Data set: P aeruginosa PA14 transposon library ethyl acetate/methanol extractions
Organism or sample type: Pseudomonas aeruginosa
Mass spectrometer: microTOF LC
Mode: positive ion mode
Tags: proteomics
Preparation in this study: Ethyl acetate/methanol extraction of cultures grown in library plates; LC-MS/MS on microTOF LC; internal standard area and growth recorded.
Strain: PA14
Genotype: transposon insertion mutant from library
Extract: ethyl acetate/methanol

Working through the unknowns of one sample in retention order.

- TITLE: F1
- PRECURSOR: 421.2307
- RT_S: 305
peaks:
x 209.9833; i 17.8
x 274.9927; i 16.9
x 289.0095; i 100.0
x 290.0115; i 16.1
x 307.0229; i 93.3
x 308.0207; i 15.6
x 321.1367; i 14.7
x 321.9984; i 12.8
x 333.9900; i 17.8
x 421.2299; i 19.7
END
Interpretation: Tentative composition C18H39NaO7P+. A better scan would help confirm this. Much of the strong signal is not assigned to this ion.

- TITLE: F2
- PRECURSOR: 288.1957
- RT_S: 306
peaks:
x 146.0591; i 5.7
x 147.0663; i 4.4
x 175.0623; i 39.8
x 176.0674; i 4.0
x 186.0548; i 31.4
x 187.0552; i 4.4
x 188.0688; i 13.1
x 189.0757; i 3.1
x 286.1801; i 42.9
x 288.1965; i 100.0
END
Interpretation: The ion is C18H26NO2+.

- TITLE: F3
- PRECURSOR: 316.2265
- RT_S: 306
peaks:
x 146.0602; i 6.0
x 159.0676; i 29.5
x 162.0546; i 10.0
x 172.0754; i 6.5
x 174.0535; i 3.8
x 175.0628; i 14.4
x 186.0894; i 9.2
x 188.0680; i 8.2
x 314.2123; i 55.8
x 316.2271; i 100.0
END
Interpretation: C20H30NO2+; most likely C20H29NO2 as [M+H]+. No structure assigned. Class: Quinolines and derivatives.
Candidates for C20H29NO2 [M+H]+, with the chance of each: 1-hydroxy-2-undecylquinolin-4-one, CCCCCCCCCCCc1cc(=O)c2ccccc2n1O: 50%; 3-hydroxy-2-undecyl-1H-quinolin-4-one, CCCCCCCCCCCc1[nH]c2ccccc2c(=O)c1O: 7%; 2-decyl-1-hydroxy-3-methylquinolin-4-one, CCCCCCCCCCc1c(C)c(=O)c2ccccc2n1O: 4%; other: 39%
Assigned peaks: 316.2271 precursor; 186.0894 C12H12NO+; 174.0535 C10H8NO2+; 172.0754 C11H10NO+; 162.0546 C9H8NO2+; 146.0602 C9H8NO+

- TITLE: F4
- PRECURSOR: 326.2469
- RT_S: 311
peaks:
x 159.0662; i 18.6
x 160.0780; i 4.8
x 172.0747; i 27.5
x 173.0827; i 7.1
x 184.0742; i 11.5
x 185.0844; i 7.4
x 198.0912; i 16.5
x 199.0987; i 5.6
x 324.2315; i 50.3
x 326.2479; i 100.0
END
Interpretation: C22H32NO+; most likely C22H31NO as [M+H]+. No structure assigned. Class: Quinolines and derivatives.
Candidates for C22H31NO [M+H]+, with the chance of each: 2-[(E)-tridec-4-enyl]-1H-quinolin-4-one, CCCCCCCCC=CCCCc1cc(=O)c2ccccc2[nH]1: 30%; other: 70%
Assigned peaks: 326.2479 precursor; 198.0912 C13H12NO+; 184.0742 C12H10NO+; 172.0747 C11H10NO+

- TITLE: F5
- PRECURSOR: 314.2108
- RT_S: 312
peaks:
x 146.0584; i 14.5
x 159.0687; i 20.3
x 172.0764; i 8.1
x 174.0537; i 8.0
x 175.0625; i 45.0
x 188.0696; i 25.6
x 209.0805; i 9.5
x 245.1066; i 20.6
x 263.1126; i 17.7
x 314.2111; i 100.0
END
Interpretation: C20H28NO2+; most likely C20H27NO2 as [M+H]+. No structure assigned. Class: Quinolines and derivatives.
Candidates for C20H27NO2 [M+H]+, with the chance of each: 1-hydroxy-2-[(Z)-undec-4-enyl]quinolin-4-one, CCCCCCC=CCCCc1cc(=O)c2ccccc2n1O: 20%; 1-methoxy-3-methyl-2-[(E)-non-2-enyl]quinolin-4-one, CCCCCCC=CCc1c(C)c(=O)c2ccccc2n1OC: 9%; 2-((Z)-undec-4'-enyl)-4-hydroxyquinoline N-oxide, CCCCCCC=CCCCc1cc(O)c2ccccc2[n+]1[O-]: 4%; other: 67%
Assigned peaks: 188.0696 C11H10NO2+; 174.0537 C10H8NO2+; 172.0764 C11H10NO+; 146.0584 C9H8NO+

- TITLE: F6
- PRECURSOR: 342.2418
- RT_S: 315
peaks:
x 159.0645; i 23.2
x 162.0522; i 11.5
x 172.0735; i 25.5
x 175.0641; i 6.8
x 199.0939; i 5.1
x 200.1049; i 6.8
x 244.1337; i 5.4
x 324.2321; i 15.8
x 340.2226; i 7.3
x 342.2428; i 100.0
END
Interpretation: Tentative composition C22H32NO2+. A better scan would help confirm this.

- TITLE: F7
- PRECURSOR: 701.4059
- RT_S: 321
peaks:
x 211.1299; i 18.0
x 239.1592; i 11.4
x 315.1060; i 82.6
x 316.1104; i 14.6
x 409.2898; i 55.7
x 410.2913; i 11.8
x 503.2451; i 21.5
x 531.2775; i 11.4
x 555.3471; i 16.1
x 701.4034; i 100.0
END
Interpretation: [M+Na]+ of C34H62O13; a weak lead is CCCCCCCCCC(CC(=O)O)OC(=O)CC(CCCCCCC)OC1OC(C)C(O)C(O)C1OC1OC(C)C(O)C(O)C1O or something close to it. Class: Fatty Acyls.
Candidates for C34H62O13 [M+Na]+, with the chance of each: CCCCCCCCCC(CC(=O)O)OC(=O)CC(CCCCCCC)OC1OC(C)C(O)C(O)C1OC1OC(C)C(O)C(O)C1O: 38%; other: 62%
Assigned peaks: 701.4034 precursor; 555.3471 C28H52NaO9+; 409.2898 C22H42NaO5+; 239.1592 C12H24NaO3+; 211.1299 C10H20NaO3+

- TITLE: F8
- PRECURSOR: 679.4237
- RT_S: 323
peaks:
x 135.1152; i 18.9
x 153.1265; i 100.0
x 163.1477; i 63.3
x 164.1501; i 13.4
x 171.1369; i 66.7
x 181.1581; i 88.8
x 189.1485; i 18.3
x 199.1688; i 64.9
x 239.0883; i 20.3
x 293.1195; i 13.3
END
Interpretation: [M+H]+ of C34H62O13; a weak lead is CCCCCCCCCC(CC(=O)OC(CCCCCCC)CC(=O)O)OC1OC(C)C(O)C(O)C1OC1OC(C)C(O)C(O)C1O or something close to it. Class: Fatty Acyls.
Candidates for C34H62O13 [M+H]+, with the chance of each: CCCCCCCCCC(CC(=O)OC(CCCCCCC)CC(=O)O)OC1OC(C)C(O)C(O)C1OC1OC(C)C(O)C(O)C1O: 18%; CCCCCCCCCC(CC(=O)O)OC(=O)CC(CCCCCCC)OC1OC(C)C(O)C(O)C1OC1OC(C)C(O)C(O)C1O: 14%; other: 68%
Assigned peaks: 293.1195 C19H17O3+; 239.0883 C19H11+; 199.1688 C12H23O2+; 189.1485 C10H21O3+; 181.1581 C12H21O+; 171.1369 C10H19O2+; 163.1477 C12H19+; 153.1265 C10H17O+; 135.1152 C10H15+

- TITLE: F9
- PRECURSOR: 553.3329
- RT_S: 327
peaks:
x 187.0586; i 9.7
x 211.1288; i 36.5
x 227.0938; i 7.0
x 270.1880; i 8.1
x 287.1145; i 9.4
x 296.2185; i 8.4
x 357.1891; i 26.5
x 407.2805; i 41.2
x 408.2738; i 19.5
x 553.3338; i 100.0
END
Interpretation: C28H50NaO9+; most likely C28H50O9 as [M+Na]+. No structure assigned. Class: Fatty Acyls. A better scan would help confirm this.
Candidates for C28H50O9 [M+Na]+, with the chance of each: CCCCCCC=CCC(CC(=O)OC(CCCCCCC)CC(=O)O)OC1OC(C)C(O)C(O)C1O: 18%; CCCCCCCC=CC(CC(=O)O)OC(=O)CC(CCCCCCC)OC1OC(C)C(O)C(O)C1O (in silico): 6%; other: 76%
Assigned peaks: 553.3338 precursor; 287.1145 C13H19O7+; 227.0938 C11H15O5+; 211.1288 C10H20NaO3+

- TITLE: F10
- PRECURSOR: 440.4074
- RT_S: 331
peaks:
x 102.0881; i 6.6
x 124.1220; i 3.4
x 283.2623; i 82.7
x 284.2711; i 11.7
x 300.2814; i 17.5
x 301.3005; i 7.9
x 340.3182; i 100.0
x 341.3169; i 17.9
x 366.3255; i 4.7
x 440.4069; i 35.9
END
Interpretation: C27H54NO3+; most likely C27H53NO3 as [M+H]+. No structure assigned.
Candidates for C27H53NO3 [M+H]+, with the chance of each: CCCCCCCCCCCCCCCC(=O)OCCN1C(C)(C)CC(O)CC1(C)C (in silico): 17%; other: 83%
Assigned peaks: 440.4069 precursor; 341.3169 C25H41+ (loss of C2H13NO3); 340.3182 C21H42NO2+; 283.2623 C18H35O2+

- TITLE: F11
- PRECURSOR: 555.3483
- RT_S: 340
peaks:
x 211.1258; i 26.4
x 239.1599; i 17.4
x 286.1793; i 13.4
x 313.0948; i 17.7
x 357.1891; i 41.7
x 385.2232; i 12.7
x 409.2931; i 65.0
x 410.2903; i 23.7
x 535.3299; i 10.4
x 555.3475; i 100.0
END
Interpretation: C28H52NaO9+; most likely C28H52O9 as [M+Na]+. No structure assigned. A better scan would help confirm this.
Candidates for C28H52O9 [M+Na]+, with the chance of each: CCCCCCCCCC(CC(=O)O)OC(=O)CC(CCCCCCC)OC1OC(C)C(O)C(O)C1O: 30%; CCCCCCCCCC(CC(=O)OC(CCCCCCC)CC(=O)O)OC1OC(C)C(O)C(O)C1O: 10%; other: 60%
Assigned peaks: 555.3475 precursor; 409.2931 C22H42NaO5+; 239.1599 C12H24NaO3+

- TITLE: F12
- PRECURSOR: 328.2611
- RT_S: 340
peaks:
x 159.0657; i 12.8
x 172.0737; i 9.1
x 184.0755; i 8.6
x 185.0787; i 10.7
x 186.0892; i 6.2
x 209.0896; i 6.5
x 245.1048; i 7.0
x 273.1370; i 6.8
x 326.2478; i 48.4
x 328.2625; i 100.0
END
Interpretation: Tentative composition C22H34NO+. A better scan would help confirm this.

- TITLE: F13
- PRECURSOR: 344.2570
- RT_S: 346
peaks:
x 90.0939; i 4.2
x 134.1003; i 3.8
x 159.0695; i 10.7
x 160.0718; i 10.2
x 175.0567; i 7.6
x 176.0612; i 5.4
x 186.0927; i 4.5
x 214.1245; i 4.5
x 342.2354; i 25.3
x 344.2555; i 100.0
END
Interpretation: The ion is C22H34NO2+. A better scan would help confirm this.

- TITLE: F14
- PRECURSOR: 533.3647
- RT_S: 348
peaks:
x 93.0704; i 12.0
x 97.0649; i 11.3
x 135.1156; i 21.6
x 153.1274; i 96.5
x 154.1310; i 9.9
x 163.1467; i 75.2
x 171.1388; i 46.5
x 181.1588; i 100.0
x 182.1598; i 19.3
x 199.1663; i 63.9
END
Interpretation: C28H53O9+; most likely C28H52O9 as [M+H]+. No structure assigned. Class: Fatty Acyls.
Candidates for C28H52O9 [M+H]+, with the chance of each: CCCCCCCCCC(CC(=O)O)OC(=O)CC(CCCCCCC)OC1OC(C)C(O)C(O)C1O: 30%; CCCCCCCCCC(CC(=O)OC(CCCCCCC)CC(=O)O)OC1OC(C)C(O)C(O)C1O: 25%; other: 45%
Assigned peaks: 181.1588 C12H21O+; 171.1388 C10H19O2+; 163.1467 C12H19+; 153.1274 C10H17O+; 135.1156 C10H15+; 97.0649 C6H9O+; 93.0704 C7H9+

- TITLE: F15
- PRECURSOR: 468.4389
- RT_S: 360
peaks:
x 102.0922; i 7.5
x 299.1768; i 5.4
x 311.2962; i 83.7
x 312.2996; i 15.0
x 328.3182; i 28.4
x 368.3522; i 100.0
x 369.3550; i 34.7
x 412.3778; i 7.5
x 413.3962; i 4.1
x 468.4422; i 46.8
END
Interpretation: [M+H]+ of C29H57NO3; a weak lead is CCCCCCCCCCCCCCCCCC(=O)OCCN1C(C)(C)CC(O)CC1(C)C or something close to it. Class: Fatty Acyls.
Candidates for C29H57NO3 [M+H]+, with the chance of each: CCCCCCCCCCCCCCCCCC(=O)OCCN1C(C)(C)CC(O)CC1(C)C: 60%; other: 40%
Assigned peaks: 468.4422 precursor; 413.3962 C26H53O3+ (loss of C3H5N); 412.3778 C25H50NO3+ (loss of C4H8); 368.3522 C23H46NO2+; 328.3182 C20H42NO2+; 311.2962 C20H39O2+; 102.0922 C5H12NO+

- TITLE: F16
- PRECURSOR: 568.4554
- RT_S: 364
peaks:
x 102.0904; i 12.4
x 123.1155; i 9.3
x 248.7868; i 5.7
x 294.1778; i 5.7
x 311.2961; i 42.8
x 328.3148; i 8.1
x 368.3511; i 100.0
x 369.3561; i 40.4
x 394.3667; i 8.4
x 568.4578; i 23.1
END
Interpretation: C33H62NO6+; most likely C33H61NO6 as [M+H]+. No structure assigned.
Candidates for C33H61NO6 [M+H]+, with the chance of each: CCCCCCCCCCCCCCCCCC(=O)OCCN1C(C)(C)CC(OC(=O)CCC(=O)O)CC1(C)C (in silico): 21%; other: 79%
Assigned peaks: 568.4578 precursor; 394.3667 C25H48NO2+; 368.3511 C23H46NO2+; 311.2961 C20H39O2+; 123.1155 C9H15+; 102.0904 C5H12NO+

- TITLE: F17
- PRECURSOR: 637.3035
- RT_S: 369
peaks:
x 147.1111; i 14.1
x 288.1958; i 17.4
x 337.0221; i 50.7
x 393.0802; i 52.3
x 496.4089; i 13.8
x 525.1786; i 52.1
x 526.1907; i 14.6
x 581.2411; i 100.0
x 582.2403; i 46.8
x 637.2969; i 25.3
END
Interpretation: Tentative composition C23H46N6NaO13+. A better scan would help confirm this.
Assigned peaks: 637.2969 precursor; 581.2411 C19H38N6NaO13+ (loss of C4H8); 525.1786 C15H30N6NaO13+

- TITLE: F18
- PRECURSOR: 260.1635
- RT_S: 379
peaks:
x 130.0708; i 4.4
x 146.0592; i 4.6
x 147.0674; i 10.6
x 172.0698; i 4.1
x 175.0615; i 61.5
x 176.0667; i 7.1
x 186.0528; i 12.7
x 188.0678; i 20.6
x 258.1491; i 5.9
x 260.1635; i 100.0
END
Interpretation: C16H22NO2+; most likely C16H21NO2 as [M+H]+. No structure assigned.
Candidates for C16H21NO2 [M+H]+, with the chance of each: 2-heptyl-3-hydroxy-4(1H)-Quinolone, CCCCCCCc1nc2ccccc2c(O)c1O: 38%; other: 62%
Assigned peaks: 260.1635 precursor; 146.0592 C9H8NO+

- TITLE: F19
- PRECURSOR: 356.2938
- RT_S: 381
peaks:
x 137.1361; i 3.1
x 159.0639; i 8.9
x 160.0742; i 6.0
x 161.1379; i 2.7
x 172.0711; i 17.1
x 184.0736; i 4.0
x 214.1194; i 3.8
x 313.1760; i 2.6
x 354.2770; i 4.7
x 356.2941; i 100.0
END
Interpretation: The ion is C24H38NO+. A better scan would help confirm this.

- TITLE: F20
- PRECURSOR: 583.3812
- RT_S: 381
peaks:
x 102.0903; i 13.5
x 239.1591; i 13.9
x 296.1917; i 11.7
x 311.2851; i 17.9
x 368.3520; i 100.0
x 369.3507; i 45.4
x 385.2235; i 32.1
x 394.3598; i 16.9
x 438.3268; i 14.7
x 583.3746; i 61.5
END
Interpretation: The ion is C30H56NaO9+. A better scan would help confirm this.

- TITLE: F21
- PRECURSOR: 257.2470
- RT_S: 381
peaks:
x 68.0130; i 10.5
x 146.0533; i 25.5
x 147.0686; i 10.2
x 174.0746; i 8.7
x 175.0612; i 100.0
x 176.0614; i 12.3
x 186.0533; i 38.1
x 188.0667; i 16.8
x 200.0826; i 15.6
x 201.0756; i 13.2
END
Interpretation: Tentative composition C16H33O2+. A better scan would help confirm this. Much of the strong signal is not assigned to this ion.

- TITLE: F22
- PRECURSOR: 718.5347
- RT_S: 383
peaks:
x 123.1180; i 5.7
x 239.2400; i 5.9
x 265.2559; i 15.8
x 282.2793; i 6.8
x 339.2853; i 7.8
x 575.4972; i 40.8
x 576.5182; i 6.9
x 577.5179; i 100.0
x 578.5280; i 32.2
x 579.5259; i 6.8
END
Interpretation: C39H77NO8P+; most likely C39H76NO8P as [M+H]+. No structure assigned. Class: Glycerophospholipids. A better scan would help confirm this.
Assigned peaks: 578.5280 C33H73NO4P+; 577.5179 C37H69O4+; 339.2853 C21H39O3+; 282.2793 C18H36NO+; 123.1180 C9H15+

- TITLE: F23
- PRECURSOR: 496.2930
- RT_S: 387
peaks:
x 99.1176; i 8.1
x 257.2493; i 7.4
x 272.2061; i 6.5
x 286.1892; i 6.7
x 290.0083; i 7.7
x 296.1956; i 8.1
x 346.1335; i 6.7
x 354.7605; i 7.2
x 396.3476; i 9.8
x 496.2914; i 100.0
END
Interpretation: Tentative composition C28H44NNaO3P+. This ion alone may not settle the call.

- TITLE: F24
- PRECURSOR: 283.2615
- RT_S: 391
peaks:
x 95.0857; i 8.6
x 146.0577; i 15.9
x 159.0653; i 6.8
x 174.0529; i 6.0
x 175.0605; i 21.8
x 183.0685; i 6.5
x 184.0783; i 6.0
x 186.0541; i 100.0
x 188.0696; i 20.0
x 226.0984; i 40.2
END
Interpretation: Tentative composition C18H35O2+. A better scan would help confirm this. Much of the strong signal is not assigned to this ion.

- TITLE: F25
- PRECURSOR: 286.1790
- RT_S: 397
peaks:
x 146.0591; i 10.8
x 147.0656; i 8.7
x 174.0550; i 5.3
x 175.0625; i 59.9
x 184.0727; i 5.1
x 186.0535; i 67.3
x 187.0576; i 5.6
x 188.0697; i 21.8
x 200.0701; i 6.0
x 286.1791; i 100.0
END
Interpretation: Probably not a sample metabolite as such: calcium adduct ion, CaC15H29NNa+.

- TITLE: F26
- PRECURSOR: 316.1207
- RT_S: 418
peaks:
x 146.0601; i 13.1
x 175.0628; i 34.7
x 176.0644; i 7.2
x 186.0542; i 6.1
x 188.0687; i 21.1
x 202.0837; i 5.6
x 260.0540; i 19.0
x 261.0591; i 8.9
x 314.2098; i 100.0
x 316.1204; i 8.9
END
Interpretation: The ion is C17H19ClN3O+. A better scan would help confirm this. Much of the strong signal is not assigned to this ion.

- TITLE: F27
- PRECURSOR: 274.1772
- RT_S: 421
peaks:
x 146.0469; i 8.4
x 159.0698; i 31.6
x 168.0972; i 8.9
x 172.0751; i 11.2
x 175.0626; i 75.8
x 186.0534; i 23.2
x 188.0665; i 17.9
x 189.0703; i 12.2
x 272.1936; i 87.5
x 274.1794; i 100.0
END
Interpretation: C17H24NO2+; most likely C17H23NO2 as [M+H]+. No structure assigned.

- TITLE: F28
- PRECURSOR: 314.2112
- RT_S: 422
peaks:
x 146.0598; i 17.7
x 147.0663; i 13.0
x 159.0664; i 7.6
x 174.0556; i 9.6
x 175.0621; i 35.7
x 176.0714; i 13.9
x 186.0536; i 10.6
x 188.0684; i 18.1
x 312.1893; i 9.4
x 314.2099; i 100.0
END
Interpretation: C20H28NO2+; most likely C20H27NO2 as [M+H]+. No structure assigned. Class: Quinolines and derivatives.
Candidates for C20H27NO2 [M+H]+, with the chance of each: CCCCCCCCC=CCc1[nH]c2ccccc2c(=O)c1O (in silico): 15%; 1-hydroxy-2-[(Z)-undec-4-enyl]quinolin-4-one, CCCCCCC=CCCCc1cc(=O)c2ccccc2n1O: 4%; other: 81%
Assigned peaks: 314.2099 precursor; 188.0684 C11H10NO2+; 186.0536 C11H8NO2+; 176.0714 C10H10NO2+; 174.0556 C10H8NO2+; 146.0598 C9H8NO+

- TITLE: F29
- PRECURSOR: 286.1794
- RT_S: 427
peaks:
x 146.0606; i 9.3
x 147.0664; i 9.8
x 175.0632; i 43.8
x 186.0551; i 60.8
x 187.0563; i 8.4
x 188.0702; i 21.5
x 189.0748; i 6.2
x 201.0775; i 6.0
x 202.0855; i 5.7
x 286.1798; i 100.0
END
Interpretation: Probably not a sample metabolite as such: calcium adduct ion, CaC15H29NNa+.

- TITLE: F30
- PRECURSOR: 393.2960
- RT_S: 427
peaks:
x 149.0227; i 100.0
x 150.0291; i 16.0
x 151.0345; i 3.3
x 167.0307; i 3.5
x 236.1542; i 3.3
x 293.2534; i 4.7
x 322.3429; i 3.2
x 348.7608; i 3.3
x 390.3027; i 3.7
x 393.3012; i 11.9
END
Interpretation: C22H42NaO4+; most likely C22H42O4 as [M+Na]+. No structure assigned.
